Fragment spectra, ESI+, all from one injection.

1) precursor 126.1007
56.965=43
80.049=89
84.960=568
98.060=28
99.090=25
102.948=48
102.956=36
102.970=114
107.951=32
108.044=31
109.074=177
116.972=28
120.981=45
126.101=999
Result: Mass differences fit NH3 to 109.074. By mass alone: 80.049 C5H6N+. It comes off at 7.4 min.

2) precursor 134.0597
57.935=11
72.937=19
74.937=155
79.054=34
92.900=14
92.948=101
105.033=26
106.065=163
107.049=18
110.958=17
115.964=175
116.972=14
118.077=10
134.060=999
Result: Composition C8H8NO+; not identified further. A better scan would help confirm this. It comes off at 7.3 min.

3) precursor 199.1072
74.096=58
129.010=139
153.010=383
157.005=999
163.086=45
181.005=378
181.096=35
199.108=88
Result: Composition C9H15N2O3+; not identified further. A better scan would help confirm this. Much of the strong signal is not assigned to this ion. It comes off at 7.3 min.

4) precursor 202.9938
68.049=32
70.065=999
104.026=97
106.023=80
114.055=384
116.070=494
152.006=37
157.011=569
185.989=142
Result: Unknown. It comes off at 7.3 min.

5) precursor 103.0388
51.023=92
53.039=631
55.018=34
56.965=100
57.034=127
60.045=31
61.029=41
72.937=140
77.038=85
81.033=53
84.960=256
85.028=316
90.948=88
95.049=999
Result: Likely formula C4H6O3 ([M+H]+, ion C4H7O3+). It comes off at 7.4 min.

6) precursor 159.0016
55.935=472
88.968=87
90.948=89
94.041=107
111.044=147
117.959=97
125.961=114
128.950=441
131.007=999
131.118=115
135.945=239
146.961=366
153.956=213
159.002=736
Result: Best ion formula, uncertain: C7H6ClO2+. The selected precursor is its M+2 isotope peak. It comes off at 7.3 min.

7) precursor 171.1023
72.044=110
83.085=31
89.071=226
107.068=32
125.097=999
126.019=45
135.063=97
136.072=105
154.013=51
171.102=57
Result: Mass differences fit CH2O2 to 125.097. It comes off at 7.3 min.

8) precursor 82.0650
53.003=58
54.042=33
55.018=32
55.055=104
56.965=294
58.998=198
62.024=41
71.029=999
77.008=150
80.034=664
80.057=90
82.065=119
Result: Composition C5H8N+; not identified further. This ion alone may not settle the call. Much of the strong signal is not assigned to this ion. It comes off at 7.4 min.

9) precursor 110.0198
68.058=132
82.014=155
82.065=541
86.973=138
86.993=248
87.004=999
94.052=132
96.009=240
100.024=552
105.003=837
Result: Probably not a sample metabolite as such: magnesium adduct ion, MgC2H4N3O+. A better scan would help confirm this. (p = 0.90). It comes off at 7.3 min.

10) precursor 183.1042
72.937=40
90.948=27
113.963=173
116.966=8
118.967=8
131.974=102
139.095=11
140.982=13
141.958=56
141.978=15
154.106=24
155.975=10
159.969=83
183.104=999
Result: Likely inorganic or metal-containing ion. (p = 0.80). It comes off at 7.4 min.

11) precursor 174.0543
104.050=37
118.065=37
126.100=31
128.143=101
132.044=88 C8H6NO+
132.081=47
146.060=999 C9H8NO+
148.977=61
174.055=899 precursor
Result: Likely 2-quinolinecarboxylic acid, O=C(O)c1ccc2ccccc2n1 or a close isomer (C10H7NO2, [M+H]+). (p = 0.70). It comes off at 7.4 min.
Candidates for C10H7NO2 [M+H]+, with the chance of each: 2-quinolinecarboxylic acid, O=C(O)c1ccc2ccccc2n1 0.35; not listed 0.65

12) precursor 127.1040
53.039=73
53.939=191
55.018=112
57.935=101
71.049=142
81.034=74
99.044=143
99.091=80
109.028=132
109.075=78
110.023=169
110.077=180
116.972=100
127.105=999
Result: Mass differences fit NH3 to 110.077. It comes off at 7.3 min.

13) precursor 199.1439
74.096=999 C4H12N+
100.076=360 C5H10NO+
121.038=46
129.010=65
138.990=124
153.010=304
157.005=550
181.004=234
181.097=70
Result: Likely formula C10H18N2O2 ([M+H]+, ion C10H19N2O2+). (p = 0.84). It comes off at 7.4 min.

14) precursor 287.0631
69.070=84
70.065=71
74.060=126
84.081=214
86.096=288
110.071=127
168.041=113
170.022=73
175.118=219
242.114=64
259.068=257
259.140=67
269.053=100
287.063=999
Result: Best ion formula, uncertain: C12H12N2NaO5+. A better scan would help confirm this. It comes off at 7.4 min.

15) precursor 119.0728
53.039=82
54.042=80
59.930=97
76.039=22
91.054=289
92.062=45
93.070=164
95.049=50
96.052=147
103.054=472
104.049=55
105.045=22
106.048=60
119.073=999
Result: By mass alone: 104.049 C7H6N+, 103.054 C8H7+, 91.054 C7H7+, 53.039 C4H5+. Often a marker: 91.054 (benzyl or tropylium); isomers are possible. It comes off at 7.3 min.

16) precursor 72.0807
55.054=673 C4H7+
56.050=24
57.058=242
72.081=999 precursor
Result: Likely formula C4H9N ([M+H]+, ion C4H10N+). (p = 0.92). It comes off at 7.4 min.
Candidates, with the chance of each: Pyrrolidine, C1CCNC1 as [M+H]+ 0.38; 1-amino-2-methylpropan-2-ol, CC(C)(O)CN as [M+H-H2O]+ 0.05; not listed 0.57

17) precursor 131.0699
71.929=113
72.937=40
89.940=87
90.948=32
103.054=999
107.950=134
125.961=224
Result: Likely inorganic or metal-containing ion. (p = 0.80). It comes off at 7.4 min.

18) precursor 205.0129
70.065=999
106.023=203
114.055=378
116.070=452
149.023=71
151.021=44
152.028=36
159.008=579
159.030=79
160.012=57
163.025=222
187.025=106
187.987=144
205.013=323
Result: Mass differences fit NH3 to 187.987, CH2O2 to 159.008. It comes off at 7.3 min.

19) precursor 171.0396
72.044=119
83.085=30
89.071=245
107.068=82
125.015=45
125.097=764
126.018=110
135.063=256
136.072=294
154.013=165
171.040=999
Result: Composition C8H9ClNO+; not identified further. The selected precursor is its M+1 isotope peak. It comes off at 7.3 min.

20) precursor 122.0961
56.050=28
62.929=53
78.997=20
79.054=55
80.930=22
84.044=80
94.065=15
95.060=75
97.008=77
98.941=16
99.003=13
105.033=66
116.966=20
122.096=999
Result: Best ion formula, uncertain: C8H12N+. It comes off at 7.3 min.

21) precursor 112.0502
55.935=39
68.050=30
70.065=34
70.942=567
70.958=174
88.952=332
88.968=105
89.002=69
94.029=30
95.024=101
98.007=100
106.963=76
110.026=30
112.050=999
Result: Likely formula C4H5N3O ([M+H]+, ion C4H6N3O+). Much of the strong signal is not assigned to this ion. It comes off at 7.4 min.

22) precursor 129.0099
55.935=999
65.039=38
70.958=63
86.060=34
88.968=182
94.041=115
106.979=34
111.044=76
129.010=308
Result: Composition C6H6ClO+; not identified further. A better scan would help confirm this. It comes off at 7.3 min.

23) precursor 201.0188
68.049=34
70.065=999 C4H8N+
104.026=208 C4H7ClN+
114.055=442
116.070=429 C5H10NO2+
131.007=40
149.023=39
150.032=49 C5H9ClNO2+
155.014=537 C4H9Cl2N2+
159.002=343
183.002=145
183.992=143 C5H8Cl2NO2+
201.019=330 precursor
Result: Likely formula C5H10Cl2N2O2 ([M+H]+, ion C5H11Cl2N2O2+). Class: Carboxylic acids and derivatives. (p = 0.86). It comes off at 7.3 min.
Candidates for C5H10Cl2N2O2 [M+H]+, with the chance of each: 2-amino-5-(dichloroamino)pentanoic acid, NC(CCCN(Cl)Cl)C(=O)O 0.49; O=C(O)C(CCCNCl)NCl (in silico) 0.06; not listed 0.45

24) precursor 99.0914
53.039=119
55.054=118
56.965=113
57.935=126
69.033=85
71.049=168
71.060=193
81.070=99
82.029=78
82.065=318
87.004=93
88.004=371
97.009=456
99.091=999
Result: Likely formula C5H10N2 ([M+H]+, ion C5H11N2+). It comes off at 7.3 min.

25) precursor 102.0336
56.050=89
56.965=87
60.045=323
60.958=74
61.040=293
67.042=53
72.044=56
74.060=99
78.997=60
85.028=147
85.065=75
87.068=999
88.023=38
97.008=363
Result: Best ion formula, uncertain: C7H4N+. This ion alone may not settle the call. Much of the strong signal is not assigned to this ion. It comes off at 7.4 min.

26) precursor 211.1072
70.065=113 C4H8N+
86.060=41 C4H8NO+
98.060=14 C5H8NO+
114.055=27 C5H8NO2+
134.060=5 C8H8NO+
135.067=10
139.025=21
170.036=110
211.107=999 precursor
Result: Likely formula C10H14N2O3 ([M+H]+, ion C10H15N2O3+). Class: Carboxylic acids and derivatives. (p = 0.87). It comes off at 7.3 min.
Candidates for C10H14N2O3 [M+H]+, with the chance of each: Cyclic-Pro-hyp, O=C1C2CC(O)CN2C(=O)C2CCCN12 0.36; C=CCC1C(=O)N2CCCC2C(=O)N1O 0.05; O=C1C2C(O)CCN2C(=O)C2CCCN12 (in silico) 0.04; not listed 0.55

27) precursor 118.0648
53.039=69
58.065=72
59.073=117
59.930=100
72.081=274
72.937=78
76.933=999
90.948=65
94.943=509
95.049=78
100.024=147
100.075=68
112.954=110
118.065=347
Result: Composition C8H8N+; not identified further. It comes off at 7.4 min.

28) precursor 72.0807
55.054=721 C4H7+
56.050=23
57.057=260
72.081=999 precursor
Result: Likely formula C4H9N ([M+H]+, ion C4H10N+). (p = 0.92). It comes off at 7.3 min.
Candidates, with the chance of each: Pyrrolidine, C1CCNC1 as [M+H]+ 0.38; 1-amino-2-methylpropan-2-ol, CC(C)(O)CN as [M+H-H2O]+ 0.05; not listed 0.57

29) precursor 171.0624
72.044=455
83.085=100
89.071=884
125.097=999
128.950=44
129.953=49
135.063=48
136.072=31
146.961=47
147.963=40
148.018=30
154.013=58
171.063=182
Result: Best ion formula, uncertain: C6H12NaO4+. This ion alone may not settle the call. Much of the strong signal is not assigned to this ion. It comes off at 7.4 min.

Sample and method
Source: Homo sapiens
Preparation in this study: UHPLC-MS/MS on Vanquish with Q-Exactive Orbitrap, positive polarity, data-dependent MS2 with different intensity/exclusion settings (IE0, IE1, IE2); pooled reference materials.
Run details: method: LC-MS/MS positive, data-dependent MS2 setting IE2; material: plasma
Dataset: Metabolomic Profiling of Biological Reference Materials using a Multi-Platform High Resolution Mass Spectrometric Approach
